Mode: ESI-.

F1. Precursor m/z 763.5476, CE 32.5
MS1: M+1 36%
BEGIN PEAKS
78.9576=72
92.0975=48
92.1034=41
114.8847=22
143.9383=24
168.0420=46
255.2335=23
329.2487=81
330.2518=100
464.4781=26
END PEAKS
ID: Tentative composition C44H77NO7P-. The selected precursor is its M+1 isotope peak. Retention 200 s.

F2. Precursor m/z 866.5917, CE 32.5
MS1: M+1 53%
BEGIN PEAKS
92.1020=72
151.0523=20 <C5H12O3P->
255.2333=100 <C16H31O2->
281.2489=37 <C18H33O2->
303.2316=33 <C20H31O2->
329.2483=52 <C22H33O2->
767.7742=24
END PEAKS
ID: C48H85NO10P-; most likely C46H82NO8P as [M+CH3COO]-. No structure assigned. Retention 201 s.

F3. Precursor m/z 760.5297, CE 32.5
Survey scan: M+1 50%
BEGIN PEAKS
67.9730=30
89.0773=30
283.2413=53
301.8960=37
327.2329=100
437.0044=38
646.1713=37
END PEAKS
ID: Tentative composition C44H75NO7P-. Some main peaks are unassigned, so the spectrum may be mixed. Retention 201 s.

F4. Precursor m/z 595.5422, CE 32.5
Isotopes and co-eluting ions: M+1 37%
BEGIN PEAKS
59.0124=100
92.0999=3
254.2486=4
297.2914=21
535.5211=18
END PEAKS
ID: C36H71N2O4-; most likely C34H68N2O2 as [M+CH3COO]-. No structure assigned. Retention 201 s.

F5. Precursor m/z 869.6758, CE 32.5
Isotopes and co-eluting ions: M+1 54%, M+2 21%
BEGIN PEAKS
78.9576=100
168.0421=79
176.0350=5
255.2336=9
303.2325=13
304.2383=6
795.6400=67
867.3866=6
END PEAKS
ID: Ion formula C49H94N2O8P-; adduct and structure open. Retention 202 s.

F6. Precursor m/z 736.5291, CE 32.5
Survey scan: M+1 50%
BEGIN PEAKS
62.9381=9
62.9541=8
66.9654=7
78.9574=9
92.1021=33
126.0789=7
169.0050=11 <C7H6O3P->
180.8867=9
196.0396=11
214.9798=10
241.7640=10
242.9240=11
253.2544=10
303.2334=100 <C20H31O2->
450.2976=11 <C22H45NO6P->
555.9749=10
718.0497=11
722.7056=10
END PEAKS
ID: A weak lead: PC O-34:5, C42H76NO7P, [M-H]-. A better scan would help confirm this. Retention 204 s.

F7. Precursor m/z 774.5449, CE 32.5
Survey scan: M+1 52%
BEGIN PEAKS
59.0123=15
78.9576=35
92.0997=25
92.1049=6
140.0107=18 <C2H7NO4P->
196.0373=18 <C5H11NO5P->
229.1957=11 <C17H25->
253.2201=8
267.2694=8 <C18H35O->
283.2430=49 <C21H31->
285.2591=10 <C21H33->
327.2330=100 <C22H31O2->
329.2487=92 <C22H33O2->
390.1910=6
446.3053=8
462.2996=15 <C23H45NO6P->
464.3155=41 <C30H42NO3->
565.9174=7
END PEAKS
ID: A weak lead: PE O-40:7, C45H78NO7P, [M-H]-. Retention 204 s.

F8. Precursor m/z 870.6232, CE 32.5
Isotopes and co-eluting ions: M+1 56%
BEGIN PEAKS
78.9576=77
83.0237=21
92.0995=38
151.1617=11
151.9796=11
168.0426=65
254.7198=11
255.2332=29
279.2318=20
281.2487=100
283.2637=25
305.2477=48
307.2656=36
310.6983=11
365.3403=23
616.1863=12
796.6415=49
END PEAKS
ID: Tentative composition C48H89NO10P-. Retention 204 s.

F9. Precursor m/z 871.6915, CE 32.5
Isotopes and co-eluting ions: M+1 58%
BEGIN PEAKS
78.9576=100
92.1002=6
96.9683=2
122.9843=3
168.0422=78 <C4H11NO4P->
281.2498=5
323.2009=2
797.6544=76 <C46H90N2O6P- (C3H6O2 lost)>
END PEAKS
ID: C49H96N2O8P-; most likely C47H93N2O6P as [M+CH3COO]-. No structure assigned. Retention 205 s.

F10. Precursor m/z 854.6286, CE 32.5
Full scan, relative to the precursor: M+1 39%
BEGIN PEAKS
89.9603=29
92.0984=75
92.1038=43
303.2335=100
305.2483=66 <C20H33O2->
331.2639=53 <C22H35O2->
END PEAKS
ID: Likely the lipid PS 42:1 (C48H92NO10P, [M-H-H2O]-). Another ion of the same compound would help confirm this. Retention 205 s.

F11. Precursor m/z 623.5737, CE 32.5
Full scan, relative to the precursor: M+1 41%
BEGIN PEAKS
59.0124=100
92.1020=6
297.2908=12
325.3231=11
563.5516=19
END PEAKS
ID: C38H75N2O4-; most likely C36H72N2O2 as [M+CH3COO]-. No structure assigned. Retention 206 s.

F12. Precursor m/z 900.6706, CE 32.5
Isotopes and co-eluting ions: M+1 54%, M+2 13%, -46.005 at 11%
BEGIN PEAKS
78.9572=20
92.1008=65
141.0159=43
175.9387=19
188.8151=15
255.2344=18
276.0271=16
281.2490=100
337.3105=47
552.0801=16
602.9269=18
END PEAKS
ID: Tentative composition C50H95NO10P-. Some main peaks are unassigned, so the spectrum may be mixed. Retention 207 s.

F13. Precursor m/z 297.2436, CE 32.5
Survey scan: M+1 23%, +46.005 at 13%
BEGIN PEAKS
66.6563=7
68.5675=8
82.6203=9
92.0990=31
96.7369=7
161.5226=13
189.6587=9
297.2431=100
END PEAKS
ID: Tentative composition C18H33O3-. A better scan would help confirm this. Retention 208 s.

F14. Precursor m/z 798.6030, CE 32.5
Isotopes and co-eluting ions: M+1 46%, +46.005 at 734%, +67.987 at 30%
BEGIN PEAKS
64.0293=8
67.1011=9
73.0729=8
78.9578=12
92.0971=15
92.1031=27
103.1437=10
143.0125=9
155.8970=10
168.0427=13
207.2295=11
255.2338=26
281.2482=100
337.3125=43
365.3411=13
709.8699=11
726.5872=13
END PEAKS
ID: C45H85NO8P-; most likely C45H86NO8P as [M-H]-. No structure assigned. Retention 208 s.

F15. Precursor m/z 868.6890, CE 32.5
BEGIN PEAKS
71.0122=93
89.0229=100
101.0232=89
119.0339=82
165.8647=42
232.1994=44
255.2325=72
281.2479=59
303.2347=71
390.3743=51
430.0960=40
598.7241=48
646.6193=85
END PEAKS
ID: Ion formula C50H94NO10-; adduct and structure open. Retention 208 s.

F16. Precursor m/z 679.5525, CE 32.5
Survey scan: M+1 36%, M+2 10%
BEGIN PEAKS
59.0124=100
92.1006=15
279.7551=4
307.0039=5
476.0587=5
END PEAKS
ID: Tentative composition C41H75O7-. Retention 209 s.

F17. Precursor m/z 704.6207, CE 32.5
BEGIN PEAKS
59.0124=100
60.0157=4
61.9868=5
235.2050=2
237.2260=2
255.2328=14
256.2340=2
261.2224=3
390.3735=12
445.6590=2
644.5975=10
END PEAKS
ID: Tentative composition C44H82NO5-. The spectrum may be mixed. Retention 210 s.

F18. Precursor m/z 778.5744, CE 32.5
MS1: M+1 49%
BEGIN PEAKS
59.0123=10
78.9578=9
92.0982=20
92.1046=8
140.0112=7 <C2H7NO4P->
142.9728=4
196.0381=4
227.2006=4 <C14H27O2->
255.2325=39 <C16H31O2->
303.2335=9 <C20H31O2->
308.8597=4
329.2482=6 <C22H33O2->
331.2646=100 <C22H35O2->
333.2782=5
359.2952=5 <C24H39O2->
373.8306=4
383.6515=5
464.3167=7
END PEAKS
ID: C45H81NO7P-; most likely C45H82NO7P as [M-H]-. No structure assigned. Likely class: Glycerophospholipids. Retention 211 s.

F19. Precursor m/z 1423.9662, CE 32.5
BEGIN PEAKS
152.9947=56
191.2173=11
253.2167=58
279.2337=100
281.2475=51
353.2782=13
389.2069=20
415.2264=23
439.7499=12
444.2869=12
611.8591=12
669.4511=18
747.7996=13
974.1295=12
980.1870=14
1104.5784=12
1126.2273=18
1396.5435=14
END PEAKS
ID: C79H141O17P2-; most likely C79H142O17P2 as [M-H]-. No structure assigned. Retention 211 s.

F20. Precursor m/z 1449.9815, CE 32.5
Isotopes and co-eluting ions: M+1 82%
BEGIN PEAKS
152.9953=47 <C3H6O5P->
187.1520=13
194.9890=11
234.1250=10
248.2410=11
253.2178=15 <C16H29O2->
277.2153=16
279.2328=100 <C18H31O2->
281.2489=33 <C18H33O2->
415.2251=23 <C21H36O6P->
695.4735=15
END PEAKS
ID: C81H143O17P2-; most likely C81H144O17P2 as [M-H]-. No structure assigned. Retention 211 s.

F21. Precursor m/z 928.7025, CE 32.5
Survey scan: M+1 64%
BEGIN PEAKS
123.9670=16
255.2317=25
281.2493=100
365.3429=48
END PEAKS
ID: Ion formula C52H99NO10P-; adduct and structure open. Retention 212 s.

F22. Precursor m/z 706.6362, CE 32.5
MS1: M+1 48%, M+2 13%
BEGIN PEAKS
59.0124=100
92.0969=4
92.1023=4
173.9716=4
237.2215=23 <C16H29O->
254.8864=4
263.2395=16
347.3326=9
364.3592=13
365.3432=10
390.3744=61 <C26H48NO->
392.3907=9
400.3399=4
406.3704=10
574.9403=4
599.8372=4
616.6040=7 <C41H78NO2- (C3H6O3 lost)>
646.6144=65 <C42H80NO3- (C2H4O2 lost)>
END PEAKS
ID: Ion formula C44H84NO5-; adduct and structure open. Likely class: Sphingolipids. Retention 213 s.

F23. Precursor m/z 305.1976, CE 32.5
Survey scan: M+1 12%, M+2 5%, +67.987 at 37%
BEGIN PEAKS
68.9572=12
73.0350=15
92.0986=40
107.0166=14
174.8974=15
219.0877=100 <C9H15O6- (C6H14 lost)>
289.1661=73 <C14H25O6- (CH4 lost)>
305.1977=80 <C15H29O6- precursor>
END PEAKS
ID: Tentative composition C15H29O6-. A better scan would help confirm this. Retention 213 s.

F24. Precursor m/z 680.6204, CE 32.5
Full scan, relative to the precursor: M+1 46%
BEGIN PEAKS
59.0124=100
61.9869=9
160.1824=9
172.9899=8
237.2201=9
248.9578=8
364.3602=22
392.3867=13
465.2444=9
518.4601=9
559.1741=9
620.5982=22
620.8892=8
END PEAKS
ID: Tentative composition C42H82NO5-. Another ion of the same compound would help confirm this. Retention 213 s.

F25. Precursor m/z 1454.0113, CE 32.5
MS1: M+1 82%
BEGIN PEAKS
152.9947=44 <C3H6O5P->
279.2329=55 <C18H31O2->
280.2372=5
281.2489=100 <C18H33O2->
282.2530=5
354.0337=3
415.2266=20 <C28H31O3->
417.2421=23 <C28H33O3->
697.4801=7
699.4976=6
753.5148=4
1410.0986=4
1454.0099=5 <C81H147O17P2- precursor>
END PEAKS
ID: Tentative composition C81H147O17P2-. This spectrum alone may not be enough to confirm it. Retention 215 s.

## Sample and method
Organism: Homo sapiens
Instrument: Thermo Q Exactive Orbitrap
Run details: strain: A375; extract: methanol; material: melanoma cells; method: negative ion mode, C18 reversed phase; chromatography: Reversed phase; Phenomenex Kinetex C18 (30 x 2.1mm,1.7 um)
Project: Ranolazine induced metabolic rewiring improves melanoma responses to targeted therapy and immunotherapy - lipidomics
